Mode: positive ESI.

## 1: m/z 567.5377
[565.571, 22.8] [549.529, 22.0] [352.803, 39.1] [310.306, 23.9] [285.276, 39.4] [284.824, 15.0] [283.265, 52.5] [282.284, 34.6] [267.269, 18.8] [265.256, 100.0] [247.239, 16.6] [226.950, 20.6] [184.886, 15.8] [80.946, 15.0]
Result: Ion formula probably C36H71O4+. Some main peaks are unassigned, so the spectrum may be mixed. tR 9.4 min.

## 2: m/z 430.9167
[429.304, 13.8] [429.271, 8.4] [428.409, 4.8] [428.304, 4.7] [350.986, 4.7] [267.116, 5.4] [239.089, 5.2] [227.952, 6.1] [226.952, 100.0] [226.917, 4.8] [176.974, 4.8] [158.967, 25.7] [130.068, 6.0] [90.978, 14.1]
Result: Reads as inorganic or metal-containing ion. tR 9.5 min.

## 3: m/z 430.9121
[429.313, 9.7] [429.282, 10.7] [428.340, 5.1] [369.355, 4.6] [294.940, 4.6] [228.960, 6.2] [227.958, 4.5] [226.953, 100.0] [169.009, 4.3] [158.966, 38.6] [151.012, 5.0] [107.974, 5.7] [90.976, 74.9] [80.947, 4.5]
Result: Reads as inorganic or metal-containing ion. tR 9.5 min.

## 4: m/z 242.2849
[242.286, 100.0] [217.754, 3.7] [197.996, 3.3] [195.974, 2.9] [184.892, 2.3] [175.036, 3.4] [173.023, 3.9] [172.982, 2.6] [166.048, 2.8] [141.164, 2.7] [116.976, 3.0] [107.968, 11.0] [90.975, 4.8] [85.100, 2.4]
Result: Ion formula probably C16H36N+. tR 9.6 min.

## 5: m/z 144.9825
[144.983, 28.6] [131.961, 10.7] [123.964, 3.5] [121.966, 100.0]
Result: Reads as inorganic or metal-containing ion. tR 9.7 min.

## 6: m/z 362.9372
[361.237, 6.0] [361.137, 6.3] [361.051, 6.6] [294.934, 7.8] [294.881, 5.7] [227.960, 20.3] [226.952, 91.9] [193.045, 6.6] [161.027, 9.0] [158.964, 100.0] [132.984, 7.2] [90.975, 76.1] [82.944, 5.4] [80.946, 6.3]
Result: Reads as inorganic or metal-containing ion. tR 9.7 min.

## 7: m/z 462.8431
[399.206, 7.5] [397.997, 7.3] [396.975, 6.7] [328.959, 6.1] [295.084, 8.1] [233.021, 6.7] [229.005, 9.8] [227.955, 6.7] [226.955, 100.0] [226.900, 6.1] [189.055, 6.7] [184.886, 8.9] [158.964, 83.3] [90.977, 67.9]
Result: Reads as inorganic or metal-containing ion. tR 9.7 min.

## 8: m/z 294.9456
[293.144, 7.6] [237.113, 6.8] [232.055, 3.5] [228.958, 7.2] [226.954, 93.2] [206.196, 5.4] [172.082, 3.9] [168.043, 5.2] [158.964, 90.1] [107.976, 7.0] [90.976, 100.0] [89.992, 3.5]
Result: Reads as inorganic or metal-containing ion. tR 9.7 min.

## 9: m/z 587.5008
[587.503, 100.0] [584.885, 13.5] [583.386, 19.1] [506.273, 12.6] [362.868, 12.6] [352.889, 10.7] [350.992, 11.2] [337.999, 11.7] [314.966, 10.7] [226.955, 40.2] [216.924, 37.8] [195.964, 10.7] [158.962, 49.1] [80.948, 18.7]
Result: Ion formula probably C38H67O4+. A better scan would help confirm this. tR 9.7 min.

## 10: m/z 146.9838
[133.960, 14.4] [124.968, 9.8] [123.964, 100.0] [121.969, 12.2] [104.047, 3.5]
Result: Reads as inorganic or metal-containing ion. tR 9.7 min.

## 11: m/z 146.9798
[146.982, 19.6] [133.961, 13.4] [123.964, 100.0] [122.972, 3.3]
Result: Reads as inorganic or metal-containing ion. tR 9.8 min.

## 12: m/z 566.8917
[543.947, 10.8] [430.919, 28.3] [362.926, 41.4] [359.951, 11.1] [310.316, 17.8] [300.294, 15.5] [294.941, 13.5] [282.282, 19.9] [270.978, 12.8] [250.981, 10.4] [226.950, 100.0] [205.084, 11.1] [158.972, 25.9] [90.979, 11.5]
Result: Reads as inorganic or metal-containing ion. A better scan would help confirm this. tR 9.8 min.

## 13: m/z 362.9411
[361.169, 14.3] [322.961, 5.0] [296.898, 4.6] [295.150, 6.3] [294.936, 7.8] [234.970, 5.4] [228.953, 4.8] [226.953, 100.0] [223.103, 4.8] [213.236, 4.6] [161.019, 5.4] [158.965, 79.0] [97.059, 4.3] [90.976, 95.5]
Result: Reads as inorganic or metal-containing ion. tR 9.8 min.

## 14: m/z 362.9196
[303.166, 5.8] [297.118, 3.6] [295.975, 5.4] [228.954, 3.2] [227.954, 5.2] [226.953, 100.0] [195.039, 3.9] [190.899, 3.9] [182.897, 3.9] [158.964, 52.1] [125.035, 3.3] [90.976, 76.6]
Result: Reads as inorganic or metal-containing ion. tR 9.8 min.

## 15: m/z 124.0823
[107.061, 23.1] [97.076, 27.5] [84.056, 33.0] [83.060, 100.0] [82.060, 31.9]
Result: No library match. No confident formula. tR 9.8 min.

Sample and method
Instrument: impact
Method: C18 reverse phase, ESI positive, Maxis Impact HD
Run type: blank
Data set: Malawi Legume Study
